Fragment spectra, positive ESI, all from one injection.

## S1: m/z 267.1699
	m=69.0702;h=14 (C5H9+)
	m=121.0397;h=6 (C6H5N2O+)
	m=139.0503;h=100 (C6H7N2O2+)
	m=243.1351;h=4
	m=267.1714;h=41 (C14H23N2O3+ precursor)
Assignment: Best ion formula, uncertain: C14H23N2O3+. Eluted at 186 s.

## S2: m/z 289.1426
	m=67.0545;h=21 (C5H7+)
	m=69.0701;h=20 (C5H9+)
	m=79.0544;h=20 (C6H7+)
	m=81.0336;h=23 (C5H5O+)
	m=81.0701;h=88 (C6H9+)
	m=83.0857;h=17 (C6H11+)
	m=91.0543;h=17 (C7H7+)
	m=93.0700;h=22 (C7H9+)
	m=95.0490;h=20 (C6H7O+)
	m=95.0853;h=63 (C7H11+)
	m=105.0698;h=53 (C8H9+)
	m=107.0855;h=23 (C8H11+)
	m=109.0647;h=93 (C7H9O+)
	m=119.0853;h=29 (C9H11+)
	m=121.0646;h=60 (C8H9O+)
	m=121.1006;h=20 (C9H13+)
	m=123.0803;h=22 (C8H11O+)
	m=131.0856;h=22 (C10H11+)
	m=133.1007;h=21 (C10H13+)
	m=135.0804;h=52 (C9H11O+)
	m=147.0810;h=19 (C10H11O+)
	m=147.1167;h=50 (C11H15+)
	m=149.0961;h=52 (C10H13O+)
	m=157.1020;h=17 (C12H13+)
	m=163.0767;h=16
	m=166.0865;h=16
	m=171.1161;h=15 (C13H15+)
	m=175.1116;h=100 (C12H15O+)
	m=199.1481;h=19 (C15H19+ loss of C2H2O4)
	m=208.1327;h=16
	m=209.1336;h=25
	m=227.1441;h=85
	m=240.1624;h=22
	m=245.1537;h=52 (C16H21O2+ loss of CO2)
	m=273.1512;h=20
	m=273.1844;h=70
Assignment: Best ion formula, uncertain: C17H21O4+. Eluted at 210 s.

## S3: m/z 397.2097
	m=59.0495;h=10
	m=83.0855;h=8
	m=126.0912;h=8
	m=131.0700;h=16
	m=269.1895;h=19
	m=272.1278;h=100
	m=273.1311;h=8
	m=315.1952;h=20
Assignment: Fragments with one fitting formula: 131.0700 C6H11O3+, 126.0912 C7H12NO+, 83.0855 C6H11+, 59.0495 C3H7O+. Eluted at 233 s.

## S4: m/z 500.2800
	m=59.0496;h=75 (C3H7O+)
	m=69.0702;h=4 (C5H9+)
	m=75.0267;h=4 (C3H7S+)
	m=79.1106;h=4
	m=90.9765;h=5
	m=93.0699;h=4 (C7H9+)
	m=99.0807;h=4 (C6H11O+)
	m=100.9571;h=4
	m=107.0854;h=5 (C8H11+)
	m=117.0910;h=20 (C6H13O2+)
	m=119.0854;h=6 (C9H11+)
	m=133.1013;h=6 (C10H13+)
	m=140.0681;h=7 (C5H11NNaO2+)
	m=159.1169;h=4 (C12H15+)
	m=175.1328;h=5 (C9H19O3+)
	m=175.1481;h=4 (C13H19+)
	m=500.2795;h=100 (C27H43NNaO4S+ precursor)
Assignment: Likely formula C27H43NO4S ([M+Na]+, ion C27H43NNaO4S+). Class: Steroids and steroid derivatives. This ion alone may not settle the call. Eluted at 279 s.

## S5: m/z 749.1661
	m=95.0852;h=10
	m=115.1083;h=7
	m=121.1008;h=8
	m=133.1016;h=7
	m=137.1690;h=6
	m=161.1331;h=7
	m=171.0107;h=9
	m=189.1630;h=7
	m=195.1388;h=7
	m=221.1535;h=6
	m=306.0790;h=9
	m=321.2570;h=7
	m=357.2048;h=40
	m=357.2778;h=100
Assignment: Candidate ion formulas, none certain: C24H39N4O19P2+ 0.11. Fragments with one fitting formula: 161.1331 C12H17+, 133.1016 C10H13+, 121.1008 C9H13+, 95.0852 C7H11+. Eluted at 343 s.

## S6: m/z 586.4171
	m=57.0339;h=44 (C3H5O+)
	m=57.0704;h=13 (C4H9+)
	m=61.0288;h=10 (C2H5O2+)
	m=69.0338;h=24 (C4H5O+)
	m=69.0702;h=7 (C5H9+)
	m=73.0288;h=10 (C3H5O2+)
	m=75.0443;h=100 (C3H7O2+)
	m=75.8973;h=5
	m=83.0493;h=11 (C5H7O+)
	m=83.0855;h=9 (C6H11+)
	m=85.0285;h=40 (C4H5O2+)
	m=91.0391;h=47 (C3H7O3+)
	m=93.0544;h=58 (C3H9O3+)
	m=97.0284;h=16 (C5H5O2+)
	m=97.1013;h=12 (C7H13+)
	m=103.0390;h=27 (C4H7O3+)
	m=111.0439;h=7 (C6H7O2+)
	m=111.1162;h=7 (C8H15+)
	m=127.0389;h=14 (C6H7O3+)
	m=129.0546;h=28 (C6H9O3+)
	m=133.0850;h=8 (C6H13O3+)
	m=145.0496;h=37 (C6H9O4+)
	m=150.1084;h=7
	m=163.0597;h=14 (C6H11O5+)
	m=265.1773;h=7
	m=315.2885;h=40 (C19H39O3+)
	m=350.3461;h=8
	m=385.2937;h=14
Assignment: Best ion formula, uncertain: C28H60NO11+. This scan alone may not settle the call. Eluted at 367 s.

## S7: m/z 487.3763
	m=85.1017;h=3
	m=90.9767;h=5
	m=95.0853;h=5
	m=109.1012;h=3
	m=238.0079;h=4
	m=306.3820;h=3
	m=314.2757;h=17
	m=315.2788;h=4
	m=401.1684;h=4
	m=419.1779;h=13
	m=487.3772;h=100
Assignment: Fragments with one fitting formula: 109.1012 C8H13+, 95.0853 C7H11+, 85.1017 C6H13+. Eluted at 383 s.

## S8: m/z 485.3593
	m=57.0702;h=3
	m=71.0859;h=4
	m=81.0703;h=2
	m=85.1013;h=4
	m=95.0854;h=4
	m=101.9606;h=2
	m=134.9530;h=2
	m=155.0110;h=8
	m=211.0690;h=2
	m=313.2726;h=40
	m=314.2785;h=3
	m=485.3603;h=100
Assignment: Fragments with one fitting formula: 95.0854 C7H11+, 85.1013 C6H13+, 71.0859 C5H11+, 57.0702 C4H9+. Eluted at 385 s.

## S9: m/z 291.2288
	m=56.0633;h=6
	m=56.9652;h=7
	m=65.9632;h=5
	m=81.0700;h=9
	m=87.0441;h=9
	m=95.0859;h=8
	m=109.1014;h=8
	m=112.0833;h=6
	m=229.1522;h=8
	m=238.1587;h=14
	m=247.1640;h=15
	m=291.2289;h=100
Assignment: Ion formula C17H32NaO2+; adduct and structure open. This ion alone may not settle the call. Eluted at 394 s.

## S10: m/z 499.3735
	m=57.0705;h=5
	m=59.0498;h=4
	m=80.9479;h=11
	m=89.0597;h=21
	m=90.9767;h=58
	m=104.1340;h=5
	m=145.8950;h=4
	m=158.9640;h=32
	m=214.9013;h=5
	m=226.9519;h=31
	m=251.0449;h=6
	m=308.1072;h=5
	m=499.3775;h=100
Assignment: Fragments with one fitting formula: 89.0597 C4H9O2+, 59.0498 C3H7O+, 57.0705 C4H9+. Commonly read as 89.0597 (polyethylene glycol unit), though other structures fit. Eluted at 450 s.

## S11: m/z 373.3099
	m=67.0547;h=11 (C5H7+)
	m=69.0702;h=8 (C5H9+)
	m=81.0699;h=63 (C6H9+)
	m=89.0806;h=7
	m=90.9766;h=100
	m=93.0699;h=14 (C7H9+)
	m=95.0856;h=65 (C7H11+)
	m=97.1013;h=7 (C7H13+)
	m=107.0856;h=39 (C8H11+)
	m=109.1012;h=48 (C8H13+)
	m=115.0754;h=10 (C6H11O2+)
	m=121.1011;h=63 (C9H13+)
	m=123.1170;h=27 (C9H15+)
	m=133.1009;h=11 (C10H13+)
	m=135.1165;h=56 (C10H15+)
	m=147.1169;h=10 (C11H15+)
	m=149.1326;h=69 (C11H17+)
	m=151.1116;h=26 (C10H15O+)
	m=163.1124;h=10 (C11H15O+)
	m=163.1484;h=46 (C12H19+)
	m=177.1271;h=24 (C12H17O+)
	m=183.1380;h=7 (C11H19O2+)
	m=184.8886;h=7
	m=189.1647;h=11 (C14H21+)
	m=191.1800;h=8 (C14H23+)
	m=209.1536;h=9 (C13H21O2+)
	m=217.1954;h=7 (C16H25+)
	m=237.1860;h=7
	m=244.9882;h=7
	m=263.2010;h=8 (C17H27O2+)
	m=277.2164;h=11 (C18H29O2+ loss of C7H12)
	m=295.0622;h=7
	m=323.2734;h=27 (C24H35+ loss of CH6O2)
	m=341.2843;h=10 (C24H37O+ loss of CH4O)
	m=356.1764;h=7
	m=373.3095;h=78 (C25H41O2+ precursor)
Assignment: Ion formula C25H41O2+; adduct and structure open. Class: Steroids and steroid derivatives. Eluted at 472 s.
Possible structures (probability): COC(=O)CCC(C)C1CCC2C3CCC4CC(O)CCC4(C)C3CCC12C as [M+H-H2O]+ 0.38; COC(=O)CCC(C)C1CCC2C3CCC4CCCCC4(C)C3=CCC12C as [M+H]+ 0.07; COC(=O)CCC(C)C1CCC2C3CCC4CCC(O)CC4(C)C3CCC12C as [M+H-H2O]+ 0.03; CC(CCC(=O)OCO)C1CCC2C3CCC4CCCCC4(C)C3CCC12C as [M+H-H2O]+ 0.03; COC(=O)CCC(C)C1CCC2C3CCC4(O)CCCCC4(C)C3CCC12C as [M+H-H2O]+ 0.03; something else 0.46

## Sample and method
Organism: Mus musculus
Instrument: Q Exactive
Preparation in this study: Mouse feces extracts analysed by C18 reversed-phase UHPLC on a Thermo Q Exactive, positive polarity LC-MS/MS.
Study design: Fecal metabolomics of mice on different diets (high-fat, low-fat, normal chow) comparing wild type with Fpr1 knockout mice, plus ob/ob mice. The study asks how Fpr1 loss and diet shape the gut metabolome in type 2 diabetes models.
Sample: material: feces; medium: high-fat diet; genotype: Fpr1 knockout
Study: SEED - Fpr1
